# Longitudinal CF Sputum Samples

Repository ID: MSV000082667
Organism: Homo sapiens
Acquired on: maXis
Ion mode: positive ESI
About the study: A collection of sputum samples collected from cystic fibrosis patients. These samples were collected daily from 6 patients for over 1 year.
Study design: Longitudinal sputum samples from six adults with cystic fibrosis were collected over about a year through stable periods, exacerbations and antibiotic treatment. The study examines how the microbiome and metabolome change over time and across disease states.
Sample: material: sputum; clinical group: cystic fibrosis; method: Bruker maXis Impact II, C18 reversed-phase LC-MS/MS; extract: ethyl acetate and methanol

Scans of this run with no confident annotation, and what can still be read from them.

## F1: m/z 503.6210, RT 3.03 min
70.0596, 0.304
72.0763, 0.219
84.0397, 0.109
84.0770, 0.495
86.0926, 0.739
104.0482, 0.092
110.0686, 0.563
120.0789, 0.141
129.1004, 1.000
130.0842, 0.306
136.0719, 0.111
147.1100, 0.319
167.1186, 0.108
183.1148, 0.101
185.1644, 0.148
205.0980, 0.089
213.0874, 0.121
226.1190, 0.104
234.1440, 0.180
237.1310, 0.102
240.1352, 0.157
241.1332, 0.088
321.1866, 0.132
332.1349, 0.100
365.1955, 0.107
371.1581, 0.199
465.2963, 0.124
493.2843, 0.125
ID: Low-mass fragments fit 167.1186 C9H15N2O+.

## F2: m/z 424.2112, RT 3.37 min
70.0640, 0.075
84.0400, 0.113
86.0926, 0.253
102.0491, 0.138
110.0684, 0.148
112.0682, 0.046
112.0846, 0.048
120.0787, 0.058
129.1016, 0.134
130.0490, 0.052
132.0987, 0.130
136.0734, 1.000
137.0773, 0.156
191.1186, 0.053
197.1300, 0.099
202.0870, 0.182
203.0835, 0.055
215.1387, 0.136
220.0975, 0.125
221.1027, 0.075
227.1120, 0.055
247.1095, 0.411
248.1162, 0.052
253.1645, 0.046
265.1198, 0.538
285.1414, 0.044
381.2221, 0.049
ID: [M+H]+ of C20H29N3O7; a weak lead is Glu-Tyr-Leu, CC(C)CC(NC(=O)C(Cc1ccc(O)cc1)NC(=O)C(N)CCC(=O)O)C(=O)O or something close to it. Estimated probability 0.52.
Fragment ions: 191.1186 = C11H15N2O+; 197.1300 = C10H17N2O2+; 202.0870 = C12H12NO2+; 220.0975 = C12H14NO3+; 221.1027 = C9H17O6+; 247.1095 = C13H15N2O3+; 265.1198 = C13H17N2O4+
Chance of each structure for C20H29N3O7 [M+H]+: Glu-Tyr-Ile, CCC(C)C(NC(=O)C(Cc1ccc(O)cc1)NC(=O)C(N)CCC(=O)O)C(=O)O: 0.06; Glu-Tyr-Leu, CC(C)CC(NC(=O)C(Cc1ccc(O)cc1)NC(=O)C(N)CCC(=O)O)C(=O)O: 0.05; not listed: 0.89

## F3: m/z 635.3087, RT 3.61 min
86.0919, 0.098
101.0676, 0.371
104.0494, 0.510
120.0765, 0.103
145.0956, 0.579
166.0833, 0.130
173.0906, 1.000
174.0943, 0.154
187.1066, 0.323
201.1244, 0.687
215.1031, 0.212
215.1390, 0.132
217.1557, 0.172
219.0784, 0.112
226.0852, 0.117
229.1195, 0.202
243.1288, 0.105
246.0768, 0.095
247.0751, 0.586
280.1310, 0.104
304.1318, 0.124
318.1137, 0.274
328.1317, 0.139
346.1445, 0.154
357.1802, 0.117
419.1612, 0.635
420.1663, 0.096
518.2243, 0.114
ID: Low-mass fragments fit 104.0494 C7H6N+.

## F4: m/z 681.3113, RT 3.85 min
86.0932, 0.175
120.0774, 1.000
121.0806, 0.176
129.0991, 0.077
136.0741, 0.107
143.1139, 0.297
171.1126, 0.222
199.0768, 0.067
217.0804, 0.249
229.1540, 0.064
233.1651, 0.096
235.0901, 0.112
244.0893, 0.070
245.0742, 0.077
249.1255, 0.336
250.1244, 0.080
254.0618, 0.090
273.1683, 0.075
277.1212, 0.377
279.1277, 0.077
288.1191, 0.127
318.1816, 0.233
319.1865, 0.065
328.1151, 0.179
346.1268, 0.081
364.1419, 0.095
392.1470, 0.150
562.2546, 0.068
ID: C30H45N6O12+; most likely C30H44N6O12 as [M+H]+. No structure assigned. Estimated probability 0.85.
Fragment ions: 171.1126 = C8H15N2O2+; 199.0768 = C13H11O2+; 217.0804 = C6H11N5O4+•; 233.1651 = C14H21N2O+; 245.0742 = C4H13N4O8+; 249.1255 = C13H17N2O3+; 250.1244 = C17H16NO+; 273.1683 = C10H21N6O3+; 277.1212 = C15H13N6+; 288.1191 = C11H18N3O6+; 318.1816 = C17H24N3O3+; 346.1268 = C13H20N3O8+; 392.1470 = C18H22N3O7+; 562.2546 = C26H36N5O9+

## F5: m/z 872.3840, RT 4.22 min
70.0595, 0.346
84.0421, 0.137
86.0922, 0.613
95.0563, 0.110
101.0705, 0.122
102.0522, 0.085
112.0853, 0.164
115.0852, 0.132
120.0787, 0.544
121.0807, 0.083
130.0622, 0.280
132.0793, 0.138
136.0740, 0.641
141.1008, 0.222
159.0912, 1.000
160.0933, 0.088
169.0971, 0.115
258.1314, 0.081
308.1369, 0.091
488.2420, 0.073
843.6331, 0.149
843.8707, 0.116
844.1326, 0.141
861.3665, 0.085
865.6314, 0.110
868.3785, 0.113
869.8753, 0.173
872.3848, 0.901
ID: Low-mass fragments fit 101.0705 C4H9N2O+.

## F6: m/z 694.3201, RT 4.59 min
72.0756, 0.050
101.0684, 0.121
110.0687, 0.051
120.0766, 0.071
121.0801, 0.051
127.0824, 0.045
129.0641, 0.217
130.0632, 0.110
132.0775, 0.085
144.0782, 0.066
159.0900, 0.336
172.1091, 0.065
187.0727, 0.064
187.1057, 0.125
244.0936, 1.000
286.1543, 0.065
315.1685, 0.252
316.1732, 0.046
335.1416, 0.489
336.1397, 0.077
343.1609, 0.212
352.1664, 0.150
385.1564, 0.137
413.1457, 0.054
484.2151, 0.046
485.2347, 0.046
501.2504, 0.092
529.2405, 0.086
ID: C34H44N7O9+; most likely C34H43N7O9 as [M+H]+. No structure assigned. Estimated probability 0.84.
Fragment ions: 132.0775 = C4H10N3O2+; 144.0782 = C5H10N3O2+; 172.1091 = C7H14N3O2+; 244.0936 = C9H14N3O5+; 315.1685 = C13H23N4O5+; 335.1416 = C20H19N2O3+; 352.1664 = C20H22N3O3+; 385.1564 = C24H21N2O3+; 529.2405 = C25H33N6O7+

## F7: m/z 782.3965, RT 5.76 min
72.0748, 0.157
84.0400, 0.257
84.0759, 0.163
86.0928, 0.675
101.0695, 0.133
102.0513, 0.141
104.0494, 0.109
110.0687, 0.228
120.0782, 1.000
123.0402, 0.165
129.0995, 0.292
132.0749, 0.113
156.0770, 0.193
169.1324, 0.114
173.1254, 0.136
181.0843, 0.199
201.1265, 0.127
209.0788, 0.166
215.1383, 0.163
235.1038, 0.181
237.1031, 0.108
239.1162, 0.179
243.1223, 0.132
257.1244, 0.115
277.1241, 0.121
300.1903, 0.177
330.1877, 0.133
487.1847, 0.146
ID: Low-mass fragments fit 156.0770 C6H10N3O2+, 104.0494 C7H6N+.

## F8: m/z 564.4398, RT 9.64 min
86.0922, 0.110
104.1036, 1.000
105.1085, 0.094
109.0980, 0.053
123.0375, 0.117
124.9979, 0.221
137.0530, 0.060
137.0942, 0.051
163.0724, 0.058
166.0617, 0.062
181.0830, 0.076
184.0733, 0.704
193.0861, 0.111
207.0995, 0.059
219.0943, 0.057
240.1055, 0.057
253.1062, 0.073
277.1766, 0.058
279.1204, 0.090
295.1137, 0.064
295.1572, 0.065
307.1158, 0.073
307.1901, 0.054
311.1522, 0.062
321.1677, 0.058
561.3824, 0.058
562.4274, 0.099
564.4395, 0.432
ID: Ion formula C30H63NO6P+; adduct and structure open. A better scan would help confirm this. Some main peaks are unassigned, so the spectrum may be mixed.

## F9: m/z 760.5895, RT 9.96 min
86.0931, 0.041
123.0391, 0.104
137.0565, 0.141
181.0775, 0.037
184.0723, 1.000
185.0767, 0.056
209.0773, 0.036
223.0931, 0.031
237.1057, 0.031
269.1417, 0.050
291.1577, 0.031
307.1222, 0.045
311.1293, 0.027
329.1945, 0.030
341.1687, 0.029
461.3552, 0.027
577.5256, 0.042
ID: Ion formula C42H83NO8P+; adduct and structure open.

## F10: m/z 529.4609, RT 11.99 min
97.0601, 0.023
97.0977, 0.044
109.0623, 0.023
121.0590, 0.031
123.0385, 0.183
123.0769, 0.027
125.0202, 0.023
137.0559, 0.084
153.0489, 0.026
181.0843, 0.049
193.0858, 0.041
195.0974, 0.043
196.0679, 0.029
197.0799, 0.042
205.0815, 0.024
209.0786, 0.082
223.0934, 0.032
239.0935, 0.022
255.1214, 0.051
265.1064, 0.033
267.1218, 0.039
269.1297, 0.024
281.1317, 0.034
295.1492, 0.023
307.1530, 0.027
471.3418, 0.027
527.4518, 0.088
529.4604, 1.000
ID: Ion formula C33H62NaO3+; adduct and structure open. This ion alone may not settle the call.
